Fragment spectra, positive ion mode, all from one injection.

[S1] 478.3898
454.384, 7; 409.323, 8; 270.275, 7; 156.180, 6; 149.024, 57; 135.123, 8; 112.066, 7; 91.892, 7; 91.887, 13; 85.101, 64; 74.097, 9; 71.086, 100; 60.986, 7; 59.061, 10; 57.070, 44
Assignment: C29H52NO4+; most likely C29H48O4 as [M+NH4]+. No structure assigned. Class: Benzene and substituted derivatives. Estimated probability 0.89. Eluted at 820 s.
Structure candidates for C29H48O4 [M+NH4]+, most likely first: 1-O-decyl 2-O-undecyl benzene-1,2-dicarboxylate, CCCCCCCCCCCOC(=O)c1ccccc1C(=O)OCCCCCCCCCC, p=16% | CC(C)CCCCCCCCOC(=O)c1ccccc1C(=O)OCCCCCCCC(C)C, p=4% | none of these, p=80%
Peak assignments: 57.070: C4H9+ | 71.086: C5H11+ | 85.101: C6H13+ | 149.024: C8H5O3+

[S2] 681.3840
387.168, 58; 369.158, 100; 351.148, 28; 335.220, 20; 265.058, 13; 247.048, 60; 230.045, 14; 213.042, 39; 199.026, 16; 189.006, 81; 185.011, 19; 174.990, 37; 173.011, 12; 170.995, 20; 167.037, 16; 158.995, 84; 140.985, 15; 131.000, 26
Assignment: No confident match or formula. Eluted at 634 s.

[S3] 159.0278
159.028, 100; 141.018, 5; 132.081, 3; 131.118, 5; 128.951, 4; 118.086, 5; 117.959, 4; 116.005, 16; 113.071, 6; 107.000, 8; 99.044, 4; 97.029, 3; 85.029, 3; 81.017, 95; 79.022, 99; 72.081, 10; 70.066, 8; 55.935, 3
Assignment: By mass alone: 141.018 C6H5O4+. Eluted at 42 s.

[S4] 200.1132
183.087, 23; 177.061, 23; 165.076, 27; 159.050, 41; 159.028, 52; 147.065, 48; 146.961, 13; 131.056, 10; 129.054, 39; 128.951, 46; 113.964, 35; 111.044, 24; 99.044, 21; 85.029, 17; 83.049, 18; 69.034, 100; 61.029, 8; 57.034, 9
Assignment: [M+NH4]+ of C6H14O6; a weak lead is Mannitol, OCC(O)C(O)C(O)C(O)CO or something close to it. Estimated probability 0.53. Eluted at 45 s.
Structure candidates for C6H14O6 [M+NH4]+, most likely first: Mannitol, OCC(O)C(O)C(O)C(O)CO, p=53% | hexane-1,1,2,3,4,6-hexol, OCCC(O)C(O)C(O)C(O)O, p=6% | 3-[(1S)-1,2-dihydroxyethoxy]butane-1,2,4-triol, OCC(O)OC(CO)C(O)CO, p=5% | hexane-1,1,2,4,5,6-hexol, OCC(O)C(O)CC(O)C(O)O, p=3% | OCC(O)C(O)C(O)CC(O)O (in silico), p=3% | none of these, p=30%
Peak assignments: 57.034: C3H5O+ | 61.029: C2H5O2+ | 69.034: C4H5O+ | 83.049: C5H7O+ | 85.029: C4H5O2+ | 99.044: C5H7O2+ | 111.044: C6H7O2+ loss of H11NO4 | 129.054: C6H9O3+ loss of H9NO3 | 147.065: C6H11O4+ loss of 2 H2O + NH3 | 165.076: C6H13O5+ loss of H2O + NH3 | 183.087: C6H15O6+ loss of NH3

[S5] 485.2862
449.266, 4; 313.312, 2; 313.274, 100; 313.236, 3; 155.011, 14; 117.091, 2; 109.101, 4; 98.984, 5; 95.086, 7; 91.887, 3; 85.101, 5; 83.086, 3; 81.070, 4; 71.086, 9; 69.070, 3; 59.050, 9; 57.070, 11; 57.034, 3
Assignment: Tentatively the lipid LPG 16:0 (C22H45O9P, [M+H]+). Estimated probability 0.68. Eluted at 676 s.
Peak assignments: 57.070: C4H9+ | 59.050: C3H7O+ | 71.086: C5H11+ | 85.101: C6H13+ | 95.086: C7H11+ | 98.984: H4O4P+ | 155.011: C3H8O5P+ | 313.274: C19H37O3+ | 449.266: C22H42O7P+ loss of 2 H2O

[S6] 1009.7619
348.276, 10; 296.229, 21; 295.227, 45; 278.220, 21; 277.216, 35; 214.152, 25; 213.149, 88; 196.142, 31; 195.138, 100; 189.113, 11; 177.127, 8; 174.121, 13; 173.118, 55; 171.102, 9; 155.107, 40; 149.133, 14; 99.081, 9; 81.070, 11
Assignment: By mass alone: 173.118 C9H17O3+, 171.102 C9H15O3+, 155.107 C9H15O2+, 149.133 C11H17+, 99.081 C6H11O+, 81.070 C6H9+. Eluted at 492 s.

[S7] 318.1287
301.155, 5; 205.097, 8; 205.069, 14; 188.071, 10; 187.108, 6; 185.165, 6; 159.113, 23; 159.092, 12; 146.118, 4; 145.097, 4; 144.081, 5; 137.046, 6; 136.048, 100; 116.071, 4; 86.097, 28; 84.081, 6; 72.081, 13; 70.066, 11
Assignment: By mass alone: 159.113 C7H15N2O2+, 159.092 C10H11N2+, 137.046 C5H5N4O+, 86.097 C5H12N+, 84.081 C5H10N+, 72.081 C4H10N+, 70.066 C4H8N+. Commonly read as 86.097 (leucine or isoleucine immonium), though other structures fit. Eluted at 38 s.

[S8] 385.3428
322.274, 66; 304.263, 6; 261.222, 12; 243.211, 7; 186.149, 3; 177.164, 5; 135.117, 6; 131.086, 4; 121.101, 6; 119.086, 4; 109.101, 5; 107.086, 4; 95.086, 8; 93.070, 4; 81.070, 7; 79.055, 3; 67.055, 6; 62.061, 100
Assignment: Tentative composition C22H45N2O3+. This ion alone may not settle the call. Estimated probability 0.67. Eluted at 619 s.
Peak assignments: 62.061: C2H8NO+ | 67.055: C5H7+ | 81.070: C6H9+ | 93.070: C7H9+ | 95.086: C7H11+ | 109.101: C8H13+ | 121.101: C9H13+ | 135.117: C10H15+ | 177.164: C13H21+ | 304.263: C20H34NO+ loss of C2H11NO2 | 322.274: C20H36NO2+ loss of C2H9NO

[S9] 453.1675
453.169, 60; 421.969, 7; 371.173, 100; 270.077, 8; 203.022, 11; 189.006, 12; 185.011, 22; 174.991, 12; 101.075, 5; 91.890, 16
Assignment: Tentative formulas, best first: C19H30N2NaO7S+ (score 0.31, explains 75%). Eluted at 620 s.

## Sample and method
Mass spectrometer: Q Exactive
Run details: method: reverse phase C18, positive ESI, Q Exactive; extract: methanol-water 4:1; material: Burger
Study: Burger ingredients common human diet
MassIVE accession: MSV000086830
